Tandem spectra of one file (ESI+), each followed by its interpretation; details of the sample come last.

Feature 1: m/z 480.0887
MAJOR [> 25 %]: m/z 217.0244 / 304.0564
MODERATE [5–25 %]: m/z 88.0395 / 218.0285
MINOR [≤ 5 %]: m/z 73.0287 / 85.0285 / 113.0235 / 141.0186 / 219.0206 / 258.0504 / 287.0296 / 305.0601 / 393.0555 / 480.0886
Losses from the precursor: C6H8O6 to 304.0564. By mass alone: 88.0395 C3H6NO2+. No formula scored well. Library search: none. It comes off at 1.5 min.

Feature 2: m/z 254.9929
MAJOR [> 25 %]: m/z 105.9782 [C2H4NS2+] / 174.0223 [C6H8NO3S+] / 237.9662 [C6H8NO3S3+]
MODERATE [5–25 %]: m/z 74.0062 [C2H4NS+] / 89.0598 [C4H9O2+] / 122.0273 [C3H8NO2S+] / 133.0862 / 153.9993 [C3H8NO2S2+] / 203.9788 [C6H6NO3S2+] / 254.9926 [C6H11N2O3S3+ (precursor)]
MINOR [≤ 5 %]: m/z 87.0443 / 102.0010 / 120.0118 / 128.0167 / 129.9962 / 137.9505 / 142.0501 / 149.9678 / 156.0117 [C6H6NO2S+] / 175.0256 / 176.0182 / 209.9716 / 213.9231 / 214.9183 / 226.9986 / 232.9289 / 238.9694 / 239.1493
Tentative composition C6H11N2O3S3+. This scan alone may not settle the call. (p = 0.76). It comes off at 0.7 min.

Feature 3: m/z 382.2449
MAJOR [> 25 %]: m/z 110.0714 [C5H8N3+] / 223.1556 [C11H19N4O+] / 251.1504 [C12H19N4O2+]
MODERATE [5–25 %]: m/z 86.0966 [C5H12N+] / 90.9768 / 138.0668 [C6H8N3O+] / 178.1341 [C10H16N3+] / 382.2441 [C18H32N5O4+ (precursor)]
MINOR [≤ 5 %]: m/z 70.0654 [C4H8N+] / 217.1640 / 234.2619 / 328.8257
Tentatively CCC(C)C(NC(=O)C(NC(=O)C(N)Cc1cnc[nH]1)C(C)CC)C(=O)O or a related isomer (C18H31N5O4, [M+H]+). Likely class: Polypeptides. (p = 0.52). It comes off at 1.8 min.
Chance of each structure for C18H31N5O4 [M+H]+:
  CC(C)CC(NC(=O)C(CC(C)C)NC(=O)C(N)Cc1cnc[nH]1)C(=O)O (0.16)
  CCC(C)C(NC(=O)C(CC(C)C)NC(=O)C(N)Cc1cnc[nH]1)C(=O)O (0.08)
  CCC(C)C(NC(=O)C(NC(=O)C(N)Cc1cnc[nH]1)C(C)CC)C(=O)O (0.08)
  CCC(C)C(NC(=O)C(N)Cc1cnc[nH]1)C(=O)NC(CC(C)C)C(=O)O (0.06)
  other (0.62)

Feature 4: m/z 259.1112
MAJOR [> 25 %]: m/z 116.0530 [C5H10NS+] / 116.0708 [C5H10NO2+] / 259.1113 [C11H19N2O3S+ (precursor)]
MODERATE [5–25 %]: m/z 70.0655 [C4H8N+] / 86.0966 [C5H12N+] / 91.8905 / 99.0263 [C5H7S+] / 117.0564 / 132.1022 [C6H14NO2+] / 156.0480 [C7H10NOS+] / 200.0382 [C8H10NO3S+] / 202.0539 [C8H12NO3S+] / 242.0848 [C11H16NO3S+]
MINOR [≤ 5 %]: m/z 55.0548 / 58.0657 [C3H8N+] / 72.0811 / 84.0445 [C4H6NO+] / 84.0809 / 114.0552 / 120.0810 [C8H10N+] / 129.0662 / 173.0931 / 190.0396 / 197.1288 [C10H17N2O2+] / 237.9093 / 243.1339
Ion formula C11H19N2O3S+; adduct and structure open. This scan alone may not settle the call. (p = 0.92). It comes off at 0.9 min.

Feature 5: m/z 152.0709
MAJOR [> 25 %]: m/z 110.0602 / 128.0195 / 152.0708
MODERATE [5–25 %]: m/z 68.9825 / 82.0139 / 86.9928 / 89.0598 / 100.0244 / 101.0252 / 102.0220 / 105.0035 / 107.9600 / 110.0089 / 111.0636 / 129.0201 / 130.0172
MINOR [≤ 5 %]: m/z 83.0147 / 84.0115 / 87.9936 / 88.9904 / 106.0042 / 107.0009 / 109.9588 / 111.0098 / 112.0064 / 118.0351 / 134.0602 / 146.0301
[M+H]+ of C8H9NO2; best candidate, uncertain: Acetaminophen, CC(=O)Nc1ccc(O)cc1. It comes off at 0.8 min.

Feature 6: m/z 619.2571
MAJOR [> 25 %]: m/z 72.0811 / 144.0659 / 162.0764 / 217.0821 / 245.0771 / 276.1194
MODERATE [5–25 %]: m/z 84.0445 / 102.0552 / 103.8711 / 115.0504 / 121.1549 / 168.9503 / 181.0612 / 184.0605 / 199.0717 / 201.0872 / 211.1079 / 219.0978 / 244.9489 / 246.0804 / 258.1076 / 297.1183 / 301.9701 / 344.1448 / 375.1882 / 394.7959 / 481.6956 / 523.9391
By mass alone: 162.0764 C6H12NO4+, 144.0659 C6H10NO3+, 115.0504 C4H7N2O2+, 102.0552 C4H8NO2+, 84.0445 C4H6NO+, 72.0811 C4H10N+. No formula scored well. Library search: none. It comes off at 1.0 min.

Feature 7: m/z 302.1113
MAJOR [> 25 %]: m/z 86.0965 [C5H12N+] / 132.1022 [C6H14NO2+] / 155.0429 [C4H8N2NaO3+] / 302.1113 [C13H17N3NaO4+ (precursor)]
MODERATE [5–25 %]: m/z 85.0397 [C3H5N2O+] / 88.0394 [C3H6NO2+] / 127.0504 [C5H7N2O2+] / 138.0166 [C4H5NNaO3+] / 142.0324 / 143.1183 [C7H15N2O+] / 145.0612 [C5H9N2O3+] / 156.0465 / 173.0563 [C6H9N2O4+] / 189.1238 / 223.1077 [C11H15N2O3+] / 240.1346
MINOR [≤ 5 %]: m/z 72.0811 [C4H10N+] / 98.0237 [C4H4NO2+] / 110.0239 / 116.0707 / 142.0631 / 185.1653 / 188.0684 / 208.8833 / 257.0958 / 269.1134 / 285.0858 [C13H14N2NaO4+] / 286.1396
Tentatively Phe-Asn, NC(=O)CC(NC(=O)C(N)Cc1ccccc1)C(=O)O or a related isomer (C13H17N3O4, [M+Na]+). Likely class: Carboxylic acids and derivatives. (p = 0.51). It comes off at 0.9 min.
Chance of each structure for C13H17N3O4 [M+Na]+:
  Phe-Asn, NC(=O)CC(NC(=O)C(N)Cc1ccccc1)C(=O)O (0.17)
  other (0.83)

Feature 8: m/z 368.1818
MAJOR [> 25 %]: m/z 159.1130 [C7H15N2O2+]
MODERATE [5–25 %]: m/z 60.0448 [C2H6NO+] / 72.0811 [C4H10N+] / 87.0555 [C3H7N2O+] / 114.0918 [C6H12NO+] / 136.0763 [C8H10NO+] / 160.1161 / 165.0550 [C9H9O3+] / 182.0816 [C9H12NO3+] / 187.1082 [C8H15N2O3+]
MINOR [≤ 5 %]: m/z 52.9418 / 62.8935 / 91.8906 / 120.0810 / 140.1230 / 166.0863 / 188.1107 / 232.1172
Tentatively Ser-Val-Tyr, CC(C)C(NC(=O)C(N)CO)C(=O)NC(Cc1ccc(O)cc1)C(=O)O or a related isomer (C17H25N3O6, [M+H]+). (p = 0.52). It comes off at 1.2 min.
Chance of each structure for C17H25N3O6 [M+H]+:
  Ser-Val-Tyr, CC(C)C(NC(=O)C(N)CO)C(=O)NC(Cc1ccc(O)cc1)C(=O)O (0.32)
  Val-Ser-Tyr, CC(C)C(N)C(=O)NC(CO)C(=O)NC(Cc1ccc(O)cc1)C(=O)O (0.09)
  other (0.59)

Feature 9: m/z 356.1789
MAJOR [> 25 %]: m/z 312.1533 [C12H23N3NaO5+] / 356.1797 [C14H27N3NaO6+ (precursor)]
MODERATE [5–25 %]: m/z 70.0655 [C4H8N+] / 90.9768 / 213.1062 / 213.1237 [C10H17N2O3+] / 255.1317 [C10H20N2NaO4+] / 294.1430 [C12H21N3NaO4+] / 313.1560
MINOR [≤ 5 %]: m/z 90.9256 / 108.8729 / 116.9982 / 124.9904 / 148.8641 / 305.1389 / 338.1732
Tentative composition C14H27N3NaO6+. This scan alone may not settle the call. (p = 0.73). It comes off at 1.1 min.
Chance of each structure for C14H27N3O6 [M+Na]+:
  Thr-Ile-Thr, CCC(C)C(NC(=O)C(N)C(C)O)C(=O)NC(C(=O)O)C(C)O (0.08)
  Thr-Thr-Ile, CCC(C)C(NC(=O)C(NC(=O)C(N)C(C)O)C(C)O)C(=O)O (0.07)
  Thr-Thr-Leu, CC(C)CC(NC(=O)C(NC(=O)C(N)C(C)O)C(C)O)C(=O)O (0.03)
  other (0.82)

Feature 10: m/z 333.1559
MAJOR [> 25 %]: m/z 99.0554 [C4H7N2O+] / 132.0811 [C9H10N+] / 159.0918 [C10H11N2+] / 187.0870 [C11H11N2O+] / 230.1290 [C13H16N3O+] / 245.0922 [C13H13N2O3+] / 258.1239 [C14H16N3O2+]
MODERATE [5–25 %]: m/z 71.0607 [C3H7N2+] / 130.0655 [C9H8N+] / 144.0811 [C10H10N+] / 158.0840 / 169.0761 [C11H9N2+] / 170.0604 [C11H8NO+] / 185.1078 [C12H13N2+] / 188.0907 / 213.1026 [C13H13N2O+] / 231.1327 / 259.1269 / 262.1189 [C13H16N3O3+]
MINOR [≤ 5 %]: m/z 86.0965 [C5H12N+] / 89.0547 / 91.8906 / 100.0588 / 133.0844 / 160.0953 / 164.8609 / 217.1375 / 246.0958
Likely CC(N)C(=O)NC(Cc1c[nH]c2ccccc12)C(=O)NCC(=O)O or a close isomer (C16H20N4O4, [M+H]+). Likely class: Polypeptides. (p = 0.75). It comes off at 1.7 min.
Chance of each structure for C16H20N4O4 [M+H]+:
  CC(N)C(=O)NC(Cc1c[nH]c2ccccc12)C(=O)NCC(=O)O (0.75)
  other (0.25)

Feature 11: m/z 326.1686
MAJOR [> 25 %]: m/z 326.1686 [C13H25N3NaO5+ (precursor)]
MODERATE [5–25 %]: m/z 70.0655 [C4H8N+] / 86.0967 [C5H12N+] / 89.0598 [C4H9O2+] / 120.0811 [C8H10N+] / 183.1500 [C10H19N2O+] / 211.1440 [C11H19N2O2+] / 213.1236 [C10H17N2O3+] / 299.0103 / 308.1579 [C13H23N3NaO4+]
MINOR [≤ 5 %]: m/z 65.0197 / 65.0450 / 135.0730 / 276.0233 / 297.8148
C13H25N3NaO5+; most likely C13H25N3O5 as [M+Na]+. No structure assigned. This scan alone may not settle the call. (p = 0.91). It comes off at 1.0 min.

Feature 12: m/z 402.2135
MAJOR [> 25 %]: m/z 86.0965 [C5H12N+] / 110.0715 [C5H8N3+] / 132.1022 [C6H14NO2+] / 173.0925 [C7H13N2O3+] / 201.0874 [C8H13N2O4+] / 203.1395 [C9H19N2O3+] / 209.1402 [C10H17N4O+] / 237.1348 [C11H17N4O2+]
MODERATE [5–25 %]: m/z 54.0228 / 70.0655 [C4H8N+] / 72.0812 [C4H10N+] / 72.9460 / 102.0551 [C4H8NO2+] / 142.9047 / 155.0818 [C7H11N2O2+] / 157.1339 [C8H17N2O+] / 164.1185 [C9H14N3+] / 184.0431 / 187.1082 [C8H15N2O3+] / 238.1383 / 272.1246 / 361.4229 / 363.8501 / 387.8429 / 402.2133 [C20H28N5O4+ (precursor)]
Likely CC(C)C(NC(=O)C(N)Cc1cnc[nH]1)C(=O)NC(Cc1ccccc1)C(=O)O or a close isomer (C20H27N5O4, [M+H]+). Likely class: Polypeptides. (p = 0.79). It comes off at 1.5 min.
Chance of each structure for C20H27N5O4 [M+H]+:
  CC(C)C(NC(=O)C(N)Cc1cnc[nH]1)C(=O)NC(Cc1ccccc1)C(=O)O (0.79)
  other (0.21)

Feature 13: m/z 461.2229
MAJOR [> 25 %]: m/z 86.0965 [C5H12N+] / 148.0607 [C5H10NO4+] / 173.0924 [C7H13N2O3+]
MODERATE [5–25 %]: m/z 60.0448 [C2H6NO+] / 70.0655 [C4H8N+] / 102.0550 [C4H8NO2+] / 130.0501 [C5H8NO3+] / 143.1182 [C7H15N2O+] / 155.0817 [C7H11N2O2+] / 157.0973 [C7H13N2O2+] / 173.1288 [C8H17N2O2+] / 174.0958 / 183.0768 [C8H11N2O3+] / 201.0874 [C8H13N2O4+] / 201.1238 [C9H17N2O3+] / 203.0668 [C7H11N2O5+] / 260.0878 [C9H14N3O6+] / 260.1241 [C10H18N3O5+] / 261.1445 [C11H21N2O5+]
MINOR [≤ 5 %]: m/z 72.0811 / 84.0445 [C4H6NO+] / 87.0999 / 157.0611 / 171.1130 / 185.0924 / 231.1704 [C11H23N2O3+] / 327.1659 / 345.1771 [C14H25N4O6+]
Tentative composition C19H33N4O9+. (p = 0.68). It comes off at 0.9 min.
Chance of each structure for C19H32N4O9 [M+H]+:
  CC(C)CC(NC(=O)C(C)NC(=O)C(N)CCC(=O)O)C(=O)NC(CCC(=O)O)C(=O)O (in silico) (0.12)
  other (0.88)

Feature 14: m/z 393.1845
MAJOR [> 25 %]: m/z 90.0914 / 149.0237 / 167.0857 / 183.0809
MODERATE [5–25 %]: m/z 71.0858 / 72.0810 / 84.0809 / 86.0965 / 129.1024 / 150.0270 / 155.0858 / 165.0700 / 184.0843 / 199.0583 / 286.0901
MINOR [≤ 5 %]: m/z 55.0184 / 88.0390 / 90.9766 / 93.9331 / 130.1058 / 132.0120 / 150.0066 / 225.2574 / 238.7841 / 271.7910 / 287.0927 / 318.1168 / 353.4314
By mass alone: 155.0858 C12H11+, 129.1024 C6H13N2O+, 90.0914 C4H12NO+, 86.0965 C5H12N+, 84.0809 C5H10N+, 72.0810 C4H10N+, 71.0858 C5H11+. Candidate ion formulas, none certain: C20H29N2O4S+, score 0.34. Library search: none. It comes off at 1.3 min.

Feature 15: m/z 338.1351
MAJOR [> 25 %]: m/z 120.0810 [C8H10N+] / 166.0865 [C9H12NO2+]
MODERATE [5–25 %]: m/z 85.0397 [C3H5N2O+] / 88.0395 [C3H6NO2+] / 121.0844 / 127.0505 [C5H7N2O2+] / 136.0762 [C8H10NO+] / 145.0612 [C5H9N2O3+] / 173.0560 [C6H9N2O4+] / 177.1026 [C10H13N2O+] / 193.0984 [C10H13N2O2+] / 223.1081 [C11H15N2O3+] / 274.1184 [C14H16N3O3+]
MINOR [≤ 5 %]: m/z 50.9122 / 56.0500 [C3H6N+] / 60.9750 / 89.9870 / 130.8592 / 133.0997 / 151.9739 / 191.8198
Tentatively Asp-Gly-Phe, NC(CC(=O)O)C(=O)NCC(=O)NC(Cc1ccccc1)C(=O)O or a related isomer (C15H19N3O6, [M+H]+). (p = 0.62). It comes off at 1.5 min.
Chance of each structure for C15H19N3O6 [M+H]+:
  Asp-Gly-Phe, NC(CC(=O)O)C(=O)NCC(=O)NC(Cc1ccccc1)C(=O)O (0.62)
  other (0.38)

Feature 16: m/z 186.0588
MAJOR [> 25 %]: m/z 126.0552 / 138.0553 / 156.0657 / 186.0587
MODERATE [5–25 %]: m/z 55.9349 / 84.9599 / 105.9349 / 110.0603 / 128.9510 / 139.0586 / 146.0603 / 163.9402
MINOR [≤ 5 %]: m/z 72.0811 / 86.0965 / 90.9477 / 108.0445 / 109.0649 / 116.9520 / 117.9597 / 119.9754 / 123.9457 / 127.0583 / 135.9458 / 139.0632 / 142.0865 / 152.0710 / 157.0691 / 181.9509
Losses from the precursor: CH4S to 138.0553. By mass alone: 138.0553 C7H8NO2+, 126.0552 C6H8NO2+, 110.0603 C6H8NO+. No formula scored well. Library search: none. It comes off at 1.0 min.

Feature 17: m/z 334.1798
MAJOR [> 25 %]: m/z 86.0965 [C5H12N+] / 104.0530 [C4H10NS+] / 172.1156 [C9H18NS+] / 217.1371 [C10H21N2OS+]
MODERATE [5–25 %]: m/z 56.0500 [C3H6N+] / 134.0815 [C5H12NO3+] / 173.1196 / 173.1285 [C8H17N2O2+] / 203.1393 [C9H19N2O3+] / 218.1407 / 245.1319 [C11H21N2O2S+]
MINOR [≤ 5 %]: m/z 61.0111 / 71.0859 / 74.0603 / 87.0553 / 87.0999 / 98.0965 / 105.0565 / 116.0707 / 124.1124 / 132.0482 / 143.1181 / 165.8202 / 169.1336 / 174.1117 / 197.9754 / 219.1327 / 246.1360
Tentatively Met-Leu-Ala, CSCCC(N)C(=O)NC(CC(C)C)C(=O)NC(C)C(=O)O or a related isomer (C14H27N3O4S, [M+H]+). (p = 0.51). It comes off at 1.6 min.
Chance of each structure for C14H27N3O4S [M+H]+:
  Met-Leu-Ala, CSCCC(N)C(=O)NC(CC(C)C)C(=O)NC(C)C(=O)O (0.13)
  Met-Ile-Ala, CCC(C)C(NC(=O)C(N)CCSC)C(=O)NC(C)C(=O)O (0.09)
  other (0.78)

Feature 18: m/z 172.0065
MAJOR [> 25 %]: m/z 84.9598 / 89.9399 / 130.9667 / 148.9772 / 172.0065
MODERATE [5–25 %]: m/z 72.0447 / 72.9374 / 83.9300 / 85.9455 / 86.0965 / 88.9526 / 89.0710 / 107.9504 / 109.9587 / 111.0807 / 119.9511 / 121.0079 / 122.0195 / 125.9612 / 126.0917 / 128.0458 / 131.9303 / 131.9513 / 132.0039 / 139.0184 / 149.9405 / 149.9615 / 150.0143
No formula scored well. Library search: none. It comes off at 1.8 min.

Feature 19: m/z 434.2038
MAJOR [> 25 %]: m/z 130.0503 [C5H8NO3+] / 130.0654 [C9H8N+] / 147.0767 [C5H11N2O3+] / 159.0918 [C10H11N2+] / 248.1245 [C9H18N3O5+]
MODERATE [5–25 %]: m/z 70.0655 [C4H8N+] / 74.0603 [C3H8NO+] / 84.0446 [C4H6NO+] / 101.0711 [C4H9N2O+] / 132.0811 [C9H10N+] / 144.0810 [C10H10N+] / 148.0801 / 170.0451 [C7H8NO4+] / 170.0605 [C11H8NO+] / 170.0966 [C12H12N+] / 197.1080 [C13H13N2+] / 215.1180 [C13H15N2O+] / 216.1134 [C12H14N3O+] / 231.0980 [C9H15N2O5+] / 242.1289 [C14H16N3O+] / 243.1131 [C14H15N2O2+] / 249.1279 / 253.0974 [C15H13N2O2+] / 260.1395 [C14H18N3O2+] / 271.1081 [C15H15N2O3+] / 288.1342 [C15H18N3O3+] / 417.1765 [C20H25N4O6+]
MINOR [≤ 5 %]: m/z 131.0688
Likely CC(O)C(NC(=O)C(N)Cc1c[nH]c2ccccc12)C(=O)NC(CCC(N)=O)C(=O)O or a close isomer (C20H27N5O6, [M+H]+). Likely class: Polypeptides. (p = 0.72). It comes off at 0.9 min.
Chance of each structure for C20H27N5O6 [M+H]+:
  CC(O)C(NC(=O)C(N)Cc1c[nH]c2ccccc12)C(=O)NC(CCC(N)=O)C(=O)O (0.72)
  other (0.28)

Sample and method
Species: Homo sapiens
Instrument: Q Exactive
Study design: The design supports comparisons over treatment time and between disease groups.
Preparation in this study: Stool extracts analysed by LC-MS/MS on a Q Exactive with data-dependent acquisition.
This injection: material: feces; time: week 1; clinical group: Crohn's disease
Project: Untargeted Metabolomics Samples UCSD
